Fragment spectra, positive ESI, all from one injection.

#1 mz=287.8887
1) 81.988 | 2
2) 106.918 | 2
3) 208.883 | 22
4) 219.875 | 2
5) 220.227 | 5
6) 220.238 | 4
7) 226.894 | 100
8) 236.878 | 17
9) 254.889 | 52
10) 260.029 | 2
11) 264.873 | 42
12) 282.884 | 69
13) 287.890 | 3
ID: Reads as inorganic or metal-containing ion. Retention 0.1 min.

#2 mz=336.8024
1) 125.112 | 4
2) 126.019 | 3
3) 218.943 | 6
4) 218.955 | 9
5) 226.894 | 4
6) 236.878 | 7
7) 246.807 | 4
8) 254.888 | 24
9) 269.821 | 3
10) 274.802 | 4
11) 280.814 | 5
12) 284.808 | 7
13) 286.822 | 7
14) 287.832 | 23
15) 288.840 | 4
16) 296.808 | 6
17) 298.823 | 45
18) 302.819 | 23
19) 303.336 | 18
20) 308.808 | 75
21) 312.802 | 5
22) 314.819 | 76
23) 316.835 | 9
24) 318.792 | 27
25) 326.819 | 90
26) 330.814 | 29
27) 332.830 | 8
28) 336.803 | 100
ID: Reads as inorganic or metal-containing ion. Retention 0.1 min.

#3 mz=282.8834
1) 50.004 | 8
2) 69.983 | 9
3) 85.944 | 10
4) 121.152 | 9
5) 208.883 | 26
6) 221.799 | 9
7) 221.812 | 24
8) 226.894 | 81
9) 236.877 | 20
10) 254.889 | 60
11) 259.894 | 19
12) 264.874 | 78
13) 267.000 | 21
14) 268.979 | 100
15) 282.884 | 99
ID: Reads as inorganic or metal-containing ion. Retention 0.1 min.

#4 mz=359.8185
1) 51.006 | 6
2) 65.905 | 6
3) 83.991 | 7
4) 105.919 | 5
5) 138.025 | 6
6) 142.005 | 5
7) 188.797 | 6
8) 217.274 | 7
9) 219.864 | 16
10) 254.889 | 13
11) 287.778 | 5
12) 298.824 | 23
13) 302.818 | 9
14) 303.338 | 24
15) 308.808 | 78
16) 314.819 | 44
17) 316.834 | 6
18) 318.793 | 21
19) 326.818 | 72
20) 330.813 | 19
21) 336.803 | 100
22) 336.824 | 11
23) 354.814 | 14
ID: Reads as inorganic or metal-containing ion. Retention 0.1 min.

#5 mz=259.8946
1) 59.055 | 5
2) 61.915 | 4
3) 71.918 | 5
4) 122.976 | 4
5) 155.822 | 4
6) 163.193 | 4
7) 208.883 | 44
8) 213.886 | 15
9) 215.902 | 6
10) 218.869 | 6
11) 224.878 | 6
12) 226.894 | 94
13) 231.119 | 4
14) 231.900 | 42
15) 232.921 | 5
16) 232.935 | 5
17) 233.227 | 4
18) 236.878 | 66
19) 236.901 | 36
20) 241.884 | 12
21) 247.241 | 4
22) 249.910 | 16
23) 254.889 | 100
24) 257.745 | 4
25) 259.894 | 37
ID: Reads as inorganic or metal-containing ion. Retention 0.3 min.

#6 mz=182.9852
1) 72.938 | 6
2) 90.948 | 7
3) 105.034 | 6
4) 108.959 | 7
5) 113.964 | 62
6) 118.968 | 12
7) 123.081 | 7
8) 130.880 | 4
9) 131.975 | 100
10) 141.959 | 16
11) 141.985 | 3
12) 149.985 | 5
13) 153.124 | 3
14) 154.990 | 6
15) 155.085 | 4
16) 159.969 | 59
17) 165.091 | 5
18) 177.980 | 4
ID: Reads as inorganic or metal-containing ion. Retention 0.4 min.

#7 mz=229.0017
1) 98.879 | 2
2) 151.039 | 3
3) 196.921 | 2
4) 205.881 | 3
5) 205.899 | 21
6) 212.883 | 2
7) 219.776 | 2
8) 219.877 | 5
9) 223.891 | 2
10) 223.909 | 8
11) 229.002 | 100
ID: Reads as inorganic or metal-containing ion. Retention 0.6 min.

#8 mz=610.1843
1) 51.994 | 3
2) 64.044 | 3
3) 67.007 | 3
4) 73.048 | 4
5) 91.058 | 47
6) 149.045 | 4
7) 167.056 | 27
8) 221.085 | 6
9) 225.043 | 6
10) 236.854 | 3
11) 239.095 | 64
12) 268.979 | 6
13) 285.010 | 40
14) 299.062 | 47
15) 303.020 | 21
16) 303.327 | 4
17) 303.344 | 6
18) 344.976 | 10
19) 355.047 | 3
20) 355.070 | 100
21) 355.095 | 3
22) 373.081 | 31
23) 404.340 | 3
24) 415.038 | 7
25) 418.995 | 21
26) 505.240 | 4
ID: Reads as siloxane background ion. Retention 0.6 min.

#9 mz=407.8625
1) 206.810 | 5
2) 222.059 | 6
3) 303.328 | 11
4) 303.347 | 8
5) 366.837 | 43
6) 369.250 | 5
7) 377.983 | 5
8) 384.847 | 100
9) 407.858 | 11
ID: Reads as inorganic or metal-containing ion. Retention 0.8 min.

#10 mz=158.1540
1) 57.071 | 2 C4H9+
2) 75.936 | 1
3) 102.092 | 18 C5H12NO+ (C4H8 lost)
4) 111.957 | 1
5) 111.969 | 1
6) 116.107 | 1 C6H14NO+ (C3H6 lost)
7) 116.962 | 2
8) 116.967 | 1
9) 129.979 | 1
10) 129.986 | 1
11) 130.982 | 2
12) 134.973 | 5
13) 135.970 | 1
14) 143.967 | 1
15) 144.001 | 1
16) 144.997 | 2
17) 152.983 | 1
18) 158.154 | 100 precursor
ID: C9H20NO+; most likely C9H19NO as [M+H]+. No structure assigned. Retention 0.9 min.
Possible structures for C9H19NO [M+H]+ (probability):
  N,N-dibutylformamide, CCCCN(C=O)CCCC: 0.13
  N-(2-methylpropyl)pentanamide, CCCCC(=O)NCC(C)C: 0.05
  other: 0.82

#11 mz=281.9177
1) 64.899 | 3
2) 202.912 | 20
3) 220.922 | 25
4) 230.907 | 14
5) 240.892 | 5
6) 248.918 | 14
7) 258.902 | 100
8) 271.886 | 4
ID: Reads as inorganic or metal-containing ion. Retention 0.9 min.

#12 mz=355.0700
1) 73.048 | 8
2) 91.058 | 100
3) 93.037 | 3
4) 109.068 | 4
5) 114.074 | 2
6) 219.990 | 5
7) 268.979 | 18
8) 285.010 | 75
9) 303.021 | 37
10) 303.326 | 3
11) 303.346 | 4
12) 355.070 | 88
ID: Reads as siloxane background ion. Retention 0.9 min.

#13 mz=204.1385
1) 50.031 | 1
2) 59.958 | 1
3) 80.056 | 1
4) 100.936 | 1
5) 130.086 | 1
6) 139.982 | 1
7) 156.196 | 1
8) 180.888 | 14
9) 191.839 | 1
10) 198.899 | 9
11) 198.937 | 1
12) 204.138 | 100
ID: Reads as inorganic or metal-containing ion. Retention 0.9 min.

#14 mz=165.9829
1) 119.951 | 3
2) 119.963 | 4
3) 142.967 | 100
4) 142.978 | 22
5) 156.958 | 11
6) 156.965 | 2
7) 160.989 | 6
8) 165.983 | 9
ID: Reads as inorganic or metal-containing ion. Retention 1.3 min.

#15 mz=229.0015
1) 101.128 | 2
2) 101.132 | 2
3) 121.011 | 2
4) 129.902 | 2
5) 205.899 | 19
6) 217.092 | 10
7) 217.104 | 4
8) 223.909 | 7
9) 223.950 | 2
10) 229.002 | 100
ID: Reads as inorganic or metal-containing ion. A better scan would help confirm this. Retention 1.8 min.

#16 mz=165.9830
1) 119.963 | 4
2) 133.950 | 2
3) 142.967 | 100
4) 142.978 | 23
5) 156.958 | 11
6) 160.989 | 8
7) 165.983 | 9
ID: Reads as inorganic or metal-containing ion. Retention 1.8 min.

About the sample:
Acquired on: Orbitrap QExactive HF
Run details: run type: blank
Study: DOM Interlab-LCMS 2021 - lab15
Accession: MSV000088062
